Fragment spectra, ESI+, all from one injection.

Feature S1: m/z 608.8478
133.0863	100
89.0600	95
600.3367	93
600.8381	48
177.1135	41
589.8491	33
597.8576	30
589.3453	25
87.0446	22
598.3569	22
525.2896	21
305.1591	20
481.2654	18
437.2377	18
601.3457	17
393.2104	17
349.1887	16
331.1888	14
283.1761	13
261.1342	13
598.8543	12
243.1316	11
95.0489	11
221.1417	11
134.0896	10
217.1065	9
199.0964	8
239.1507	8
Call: Low-mass fragments fit 133.0863 C6H13O3+, 89.0600 C4H9O2+, 87.0446 C4H7O2+. Possible markers: 133.0863 (polyethylene glycol unit), 89.0600 (polyethylene glycol unit). RT 206 s.

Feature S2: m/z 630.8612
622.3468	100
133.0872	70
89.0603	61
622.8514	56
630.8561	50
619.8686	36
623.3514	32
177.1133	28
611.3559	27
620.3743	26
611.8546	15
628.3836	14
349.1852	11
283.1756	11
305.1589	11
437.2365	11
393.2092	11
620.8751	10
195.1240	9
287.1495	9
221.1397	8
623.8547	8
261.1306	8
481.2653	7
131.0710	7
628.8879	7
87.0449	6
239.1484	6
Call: Low-mass fragments fit 133.0872 C6H13O3+, 131.0710 C6H11O3+, 89.0603 C4H9O2+, 87.0449 C4H7O2+. Possible markers: 133.0872 (polyethylene glycol unit), 89.0603 (polyethylene glycol unit). RT 206 s.

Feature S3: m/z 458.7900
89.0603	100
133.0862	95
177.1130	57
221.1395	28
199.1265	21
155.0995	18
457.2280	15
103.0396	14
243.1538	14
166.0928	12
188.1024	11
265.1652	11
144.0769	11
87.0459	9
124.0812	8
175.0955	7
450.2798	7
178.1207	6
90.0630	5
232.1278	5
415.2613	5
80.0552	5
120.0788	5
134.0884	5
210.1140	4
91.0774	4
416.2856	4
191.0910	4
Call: Low-mass fragments fit 144.0769 C5H10N3O2+, 103.0396 C4H7O3+, 89.0603 C4H9O2+. Possible markers: 89.0603 (polyethylene glycol unit). RT 206 s.

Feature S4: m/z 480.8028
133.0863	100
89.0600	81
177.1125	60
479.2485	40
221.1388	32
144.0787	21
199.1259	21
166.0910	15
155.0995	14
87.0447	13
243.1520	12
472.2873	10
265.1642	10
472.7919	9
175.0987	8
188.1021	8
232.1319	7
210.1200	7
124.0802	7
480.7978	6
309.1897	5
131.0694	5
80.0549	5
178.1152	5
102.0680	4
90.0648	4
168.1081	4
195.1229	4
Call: Low-mass fragments fit 133.0863 C6H13O3+, 89.0600 C4H9O2+, 87.0447 C4H7O2+. Possible markers: 133.0863 (polyethylene glycol unit), 89.0600 (polyethylene glycol unit). RT 207 s.

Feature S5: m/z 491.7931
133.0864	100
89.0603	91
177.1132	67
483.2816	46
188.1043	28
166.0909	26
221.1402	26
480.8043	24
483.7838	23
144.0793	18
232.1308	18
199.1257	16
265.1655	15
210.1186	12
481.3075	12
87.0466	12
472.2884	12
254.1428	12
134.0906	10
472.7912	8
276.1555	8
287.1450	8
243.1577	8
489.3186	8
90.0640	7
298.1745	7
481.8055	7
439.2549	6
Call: Low-mass fragments fit 133.0864 C6H13O3+, 89.0603 C4H9O2+. Possible markers: 133.0864 (polyethylene glycol unit), 89.0603 (polyethylene glycol unit). RT 207 s.

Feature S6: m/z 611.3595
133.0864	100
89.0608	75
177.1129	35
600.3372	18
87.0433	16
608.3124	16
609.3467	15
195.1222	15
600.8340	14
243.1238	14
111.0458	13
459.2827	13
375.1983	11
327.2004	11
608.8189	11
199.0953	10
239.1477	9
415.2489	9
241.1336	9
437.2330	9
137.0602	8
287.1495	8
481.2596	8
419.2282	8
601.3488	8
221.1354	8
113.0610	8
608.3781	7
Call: Low-mass fragments fit 133.0864 C6H13O3+, 89.0608 C4H9O2+. Possible markers: 133.0864 (polyethylene glycol unit), 89.0608 (polyethylene glycol unit). RT 207 s.

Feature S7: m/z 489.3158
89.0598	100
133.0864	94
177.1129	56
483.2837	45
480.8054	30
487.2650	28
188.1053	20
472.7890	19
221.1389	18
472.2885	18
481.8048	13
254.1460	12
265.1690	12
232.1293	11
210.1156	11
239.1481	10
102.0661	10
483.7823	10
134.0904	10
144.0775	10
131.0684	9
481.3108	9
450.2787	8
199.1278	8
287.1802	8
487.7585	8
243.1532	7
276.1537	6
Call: Low-mass fragments fit 144.0775 C5H10N3O2+, 133.0864 C6H13O3+, 102.0661 C3H8N3O+, 89.0598 C4H9O2+. Possible markers: 133.0864 (polyethylene glycol unit), 89.0598 (polyethylene glycol unit). Tentative formulas, best first: C20H41N8O6+ 0.09. RT 208 s.

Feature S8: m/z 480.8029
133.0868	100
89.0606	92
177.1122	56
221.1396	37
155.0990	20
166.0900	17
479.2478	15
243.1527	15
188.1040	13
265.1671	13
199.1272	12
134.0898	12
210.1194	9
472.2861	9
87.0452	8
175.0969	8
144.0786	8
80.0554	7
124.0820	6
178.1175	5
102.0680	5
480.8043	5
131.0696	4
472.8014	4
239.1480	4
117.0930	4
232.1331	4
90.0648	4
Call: Low-mass fragments fit 133.0868 C6H13O3+, 89.0606 C4H9O2+. Possible markers: 133.0868 (polyethylene glycol unit), 89.0606 (polyethylene glycol unit). RT 208 s.

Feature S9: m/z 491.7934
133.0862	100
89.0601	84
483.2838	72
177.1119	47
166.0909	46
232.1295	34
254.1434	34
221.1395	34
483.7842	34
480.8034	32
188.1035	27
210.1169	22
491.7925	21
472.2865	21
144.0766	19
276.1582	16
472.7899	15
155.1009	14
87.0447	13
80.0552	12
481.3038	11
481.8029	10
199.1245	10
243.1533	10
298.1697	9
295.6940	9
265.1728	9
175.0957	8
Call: Low-mass fragments fit 144.0766 C5H10N3O2+, 89.0601 C4H9O2+, 87.0447 C4H7O2+. Possible markers: 89.0601 (polyethylene glycol unit). RT 208 s.

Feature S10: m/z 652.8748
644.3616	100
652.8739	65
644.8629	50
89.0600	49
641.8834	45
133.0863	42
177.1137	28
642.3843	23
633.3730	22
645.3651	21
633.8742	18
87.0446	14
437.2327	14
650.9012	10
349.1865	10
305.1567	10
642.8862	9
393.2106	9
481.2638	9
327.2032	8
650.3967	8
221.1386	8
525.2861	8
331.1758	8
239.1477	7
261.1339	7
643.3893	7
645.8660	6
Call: Low-mass fragments fit 133.0863 C6H13O3+, 89.0600 C4H9O2+, 87.0446 C4H7O2+. Possible markers: 133.0863 (polyethylene glycol unit), 89.0600 (polyethylene glycol unit). RT 209 s.

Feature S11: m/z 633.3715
133.0864	100 C6H13O3+
89.0605	83 C4H9O2+
177.1135	44 C8H17O4+
622.8591	28
622.3505	25
239.1494	20 C10H23O6+
630.8407	16
305.1581	13
87.0450	13 C4H7O2+
283.1709	13 C19H23O2+
199.0976	12 C10H15O4+
631.3569	12
221.1421	11
288.1543	11
393.2102	11
631.8430	10
155.0689	10
481.2640	10
250.1433	10
331.1721	9 C23H23O2+
243.1186	9 C19H15+
287.1488	9 C14H23O6+
404.2363	9
419.2343	9
265.1646	9 C12H25O6+
437.2382	9
111.0456	9
630.3244	9
Call: Tentatively COC(=O)CCOCCOCCOCCOCCOCCOCCOCCOCCOCCOCCOCCOCCO (C28H56O15, [M+H]+). This scan alone may not settle the call. (p = 0.62). RT 209 s.
Chance of each structure for C28H56O15 [M+H]+: COC(=O)CCOCCOCCOCCOCCOCCOCCOCCOCCOCCOCCOCCOCCO: 0.62; something else: 0.38

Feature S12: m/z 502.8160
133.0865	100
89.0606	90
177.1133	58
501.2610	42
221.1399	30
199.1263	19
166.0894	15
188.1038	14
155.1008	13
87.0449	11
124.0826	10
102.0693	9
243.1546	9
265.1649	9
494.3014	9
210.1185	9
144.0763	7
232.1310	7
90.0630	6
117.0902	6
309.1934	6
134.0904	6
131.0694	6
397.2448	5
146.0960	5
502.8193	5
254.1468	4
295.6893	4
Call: Low-mass fragments fit 133.0865 C6H13O3+, 89.0606 C4H9O2+, 87.0449 C4H7O2+. Possible markers: 133.0865 (polyethylene glycol unit), 89.0606 (polyethylene glycol unit). RT 210 s.

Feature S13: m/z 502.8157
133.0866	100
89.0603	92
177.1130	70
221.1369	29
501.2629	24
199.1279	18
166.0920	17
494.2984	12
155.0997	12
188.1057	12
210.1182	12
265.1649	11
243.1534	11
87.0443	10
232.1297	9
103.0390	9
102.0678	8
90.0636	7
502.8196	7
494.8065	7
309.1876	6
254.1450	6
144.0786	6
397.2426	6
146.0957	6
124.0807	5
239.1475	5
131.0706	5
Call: Low-mass fragments fit 133.0866 C6H13O3+, 131.0706 C6H11O3+, 103.0390 C4H7O3+, 89.0603 C4H9O2+, 87.0443 C4H7O2+. Possible markers: 133.0866 (polyethylene glycol unit), 89.0603 (polyethylene glycol unit). RT 211 s.

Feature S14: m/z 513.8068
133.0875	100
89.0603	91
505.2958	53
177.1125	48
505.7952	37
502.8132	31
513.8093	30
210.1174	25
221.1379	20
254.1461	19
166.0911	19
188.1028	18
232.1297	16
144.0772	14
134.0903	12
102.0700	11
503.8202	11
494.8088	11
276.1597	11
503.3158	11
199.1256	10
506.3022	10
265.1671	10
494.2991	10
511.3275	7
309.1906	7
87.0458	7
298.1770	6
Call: Low-mass fragments fit 144.0772 C5H10N3O2+, 89.0603 C4H9O2+. Possible markers: 89.0603 (polyethylene glycol unit). RT 211 s.

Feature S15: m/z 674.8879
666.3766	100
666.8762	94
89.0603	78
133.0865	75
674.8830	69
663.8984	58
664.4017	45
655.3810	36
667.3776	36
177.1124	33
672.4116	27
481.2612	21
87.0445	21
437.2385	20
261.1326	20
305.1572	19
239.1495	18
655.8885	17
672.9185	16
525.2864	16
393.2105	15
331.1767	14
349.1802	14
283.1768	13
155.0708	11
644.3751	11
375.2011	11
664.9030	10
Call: Low-mass fragments fit 155.0708 C8H11O3+, 133.0865 C6H13O3+, 89.0603 C4H9O2+, 87.0445 C4H7O2+. Possible markers: 133.0865 (polyethylene glycol unit), 89.0603 (polyethylene glycol unit). RT 211 s.

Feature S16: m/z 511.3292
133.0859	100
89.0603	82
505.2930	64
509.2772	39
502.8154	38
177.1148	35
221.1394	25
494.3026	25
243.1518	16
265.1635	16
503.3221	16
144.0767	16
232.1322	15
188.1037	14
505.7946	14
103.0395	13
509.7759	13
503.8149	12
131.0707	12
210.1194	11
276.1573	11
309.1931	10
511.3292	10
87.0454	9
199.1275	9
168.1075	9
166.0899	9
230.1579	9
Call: Ion formula probably C28H47O8+. This scan alone may not settle the call. RT 211 s.

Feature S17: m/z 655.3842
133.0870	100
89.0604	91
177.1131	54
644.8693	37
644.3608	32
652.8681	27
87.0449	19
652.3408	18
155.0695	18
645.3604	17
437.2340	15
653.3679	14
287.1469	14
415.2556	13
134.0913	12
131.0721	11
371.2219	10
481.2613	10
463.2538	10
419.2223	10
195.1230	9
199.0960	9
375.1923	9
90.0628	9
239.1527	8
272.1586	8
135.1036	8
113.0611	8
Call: Low-mass fragments fit 133.0870 C6H13O3+, 89.0604 C4H9O2+, 87.0449 C4H7O2+. Possible markers: 133.0870 (polyethylene glycol unit), 89.0604 (polyethylene glycol unit). RT 211 s.

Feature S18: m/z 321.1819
321.1809	100
168.1023	87 C9H14NO2+ (C8H11NO2 lost)
303.1734	67
150.0925	62 C9H12NO+ (C8H13NO3 lost)
196.0979	54 C10H14NO3+ (C7H11NO lost)
178.0877	44 C10H12NO2+ (C7H13NO2 lost)
136.0768	34 C8H10NO+ (C9H15NO3 lost)
126.0915	32 C7H12NO+ (C10H13NO3 lost)
293.1874	32 C16H25N2O3+ (CO lost)
108.0812	29 C7H10N+
275.1766	27 C16H23N2O2+ (CH2O2 lost)
304.1768	19
166.0860	14 C9H12NO2+ (C8H13NO2 lost)
169.1050	11
233.1655	8 C14H21N2O+ (C3H4O3 lost)
301.1542	8
319.1754	7
261.1592	7
83.0863	7 C6H11+
179.0920	7
294.1880	6
176.0709	5 C10H10NO2+ (C7H15NO2 lost)
148.0772	4 C9H10NO+ (C8H15NO3 lost)
127.0963	4
276.1774	4
194.0771	4
134.0971	3
319.1213	3
Call: C17H25N2O4+; most likely C17H24N2O4 as [M+H]+. No structure assigned. (p = 0.90). RT 211 s.

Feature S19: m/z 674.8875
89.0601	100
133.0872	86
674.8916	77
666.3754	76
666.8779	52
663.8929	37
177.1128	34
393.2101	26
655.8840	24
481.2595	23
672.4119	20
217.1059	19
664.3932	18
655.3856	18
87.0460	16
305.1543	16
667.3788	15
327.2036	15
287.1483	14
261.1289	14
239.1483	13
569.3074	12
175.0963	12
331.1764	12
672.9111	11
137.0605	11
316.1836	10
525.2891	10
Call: Low-mass fragments fit 133.0872 C6H13O3+, 89.0601 C4H9O2+. Possible markers: 133.0872 (polyethylene glycol unit), 89.0601 (polyethylene glycol unit). RT 212 s.

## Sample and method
Organism: Homo sapiens
Instrument: maXis
Study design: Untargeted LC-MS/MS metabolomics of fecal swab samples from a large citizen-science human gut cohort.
Sample metadata: clinical group: healthy; extract: 90% ethanol, resuspended in 50% methanol; material: feces
Study: AmericanGut3K dataset
MassIVE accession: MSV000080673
